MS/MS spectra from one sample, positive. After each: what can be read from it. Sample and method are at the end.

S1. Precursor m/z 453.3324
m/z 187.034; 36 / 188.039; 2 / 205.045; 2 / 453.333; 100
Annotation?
Tentative composition C28H46NaO3+. Elutes at 12.8 min.
Fragment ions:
  m/z 453.333 C28H46NaO3+ (precursor)
  m/z 187.034 C9H8NaO3+
Possible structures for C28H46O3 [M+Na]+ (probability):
  0.11 Cc1c(O)cc2c(c1C=O)OC(C)(CCCC(C)CCCC(C)CCCC(C)C)CC2
  0.10 Cc1cc(O)c(C=O)c2c1OC(C)(CCCC(C)CCCC(C)CCCC(C)C)CC2
  0.06 CC(=O)c1c(O)ccc2c1OC(C)(CCCC(C)CCCC(C)CCCC(C)C)CC2
  0.04 CC(=O)c1cc2c(cc1O)OC(C)(CCCC(C)CCCC(C)CCCC(C)C)CC2
  0.69 not listed

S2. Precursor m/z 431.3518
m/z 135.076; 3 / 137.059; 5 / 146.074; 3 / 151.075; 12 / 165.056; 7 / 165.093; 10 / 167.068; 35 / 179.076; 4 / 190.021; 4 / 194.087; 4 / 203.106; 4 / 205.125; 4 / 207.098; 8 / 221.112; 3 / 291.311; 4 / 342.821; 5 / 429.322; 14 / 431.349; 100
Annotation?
Tentative composition C28H47O3+. This scan alone may not settle the call. Elutes at 12.8 min.

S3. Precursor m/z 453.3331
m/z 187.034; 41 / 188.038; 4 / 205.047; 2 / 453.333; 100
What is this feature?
Tentative composition C28H46NaO3+. Elutes at 12.8 min.
Fragment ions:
  m/z 453.333 C28H46NaO3+ (precursor)
  m/z 187.034 C9H8NaO3+
Possible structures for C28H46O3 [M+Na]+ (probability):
  0.11 Cc1c(O)cc2c(c1C=O)OC(C)(CCCC(C)CCCC(C)CCCC(C)C)CC2
  0.10 Cc1cc(O)c(C=O)c2c1OC(C)(CCCC(C)CCCC(C)CCCC(C)C)CC2
  0.06 CC(=O)c1c(O)ccc2c1OC(C)(CCCC(C)CCCC(C)CCCC(C)C)CC2
  0.04 CC(=O)c1cc2c(cc1O)OC(C)(CCCC(C)CCCC(C)CCCC(C)C)CC2
  0.69 not listed

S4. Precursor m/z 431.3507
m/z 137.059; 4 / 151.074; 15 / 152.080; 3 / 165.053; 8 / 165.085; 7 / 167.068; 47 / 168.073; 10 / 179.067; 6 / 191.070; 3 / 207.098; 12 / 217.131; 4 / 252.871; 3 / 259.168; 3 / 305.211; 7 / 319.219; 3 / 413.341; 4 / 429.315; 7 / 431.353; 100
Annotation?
Tentative composition C28H47O3+. Elutes at 12.9 min.
Fragment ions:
  m/z 431.353 C28H47O3+ (precursor)
  m/z 413.341 C28H45O2+ loss of H2O
  m/z 305.211 C19H29O3+ loss of C9H18
  m/z 259.168 C17H23O2+ loss of C11H24O
  m/z 207.098 C12H15O3+
  m/z 191.070 C11H11O3+
  m/z 167.068 C9H11O3+
  m/z 165.053 C9H9O3+
  m/z 151.074 C9H11O2+
  m/z 137.059 C8H9O2+

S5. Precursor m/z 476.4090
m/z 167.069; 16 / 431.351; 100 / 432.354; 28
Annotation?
Tentative composition C30H54NO3+. This scan alone may not settle the call. Elutes at 12.9 min.
Fragment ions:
  m/z 431.351 C28H47O3+ loss of C2H7N
  m/z 167.069 C9H11O3+

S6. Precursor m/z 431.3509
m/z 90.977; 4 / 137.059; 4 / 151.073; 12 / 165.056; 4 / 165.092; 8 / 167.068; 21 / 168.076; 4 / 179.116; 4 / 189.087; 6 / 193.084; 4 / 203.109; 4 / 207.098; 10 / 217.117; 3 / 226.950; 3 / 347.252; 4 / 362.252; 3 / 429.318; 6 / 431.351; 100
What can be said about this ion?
Tentative composition C28H47O3+. Elutes at 12.9 min.
Fragment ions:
  m/z 431.351 C28H47O3+ (precursor)
  m/z 347.252 C22H35O3+ loss of C6H12
  m/z 207.098 C12H15O3+
  m/z 193.084 C11H13O3+
  m/z 167.068 C9H11O3+
  m/z 151.073 C9H11O2+
  m/z 137.059 C8H9O2+

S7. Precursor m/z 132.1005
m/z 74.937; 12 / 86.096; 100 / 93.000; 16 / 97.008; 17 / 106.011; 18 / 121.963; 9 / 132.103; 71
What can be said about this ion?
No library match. Tentative formulas, best first: C6H14NO2+, score 0.15. Precursor loses CH2O2 to 86.096. By mass alone: 86.096 C5H12N+. Elutes at 12.9 min.

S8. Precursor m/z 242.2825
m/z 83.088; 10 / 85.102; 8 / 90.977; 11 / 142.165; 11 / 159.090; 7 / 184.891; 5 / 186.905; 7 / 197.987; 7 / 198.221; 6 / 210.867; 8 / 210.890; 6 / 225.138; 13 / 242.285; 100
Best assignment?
Tentative composition C16H36N+. Elutes at 12.9 min.

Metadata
Species: Mus musculus
Acquired on: maXis
Preparation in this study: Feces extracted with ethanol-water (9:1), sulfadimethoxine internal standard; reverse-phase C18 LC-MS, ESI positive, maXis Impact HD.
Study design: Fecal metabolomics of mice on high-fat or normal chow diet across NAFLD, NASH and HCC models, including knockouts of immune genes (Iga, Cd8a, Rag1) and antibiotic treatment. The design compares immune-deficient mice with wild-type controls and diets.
Extract: ethanol-water (9:1)
Antibiotics: none
Material: feces
Strain: C57Bl/6
Treatment: normal chow diet
Method: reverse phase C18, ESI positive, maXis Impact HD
Genotype: wild type
Time: 6 months
Study: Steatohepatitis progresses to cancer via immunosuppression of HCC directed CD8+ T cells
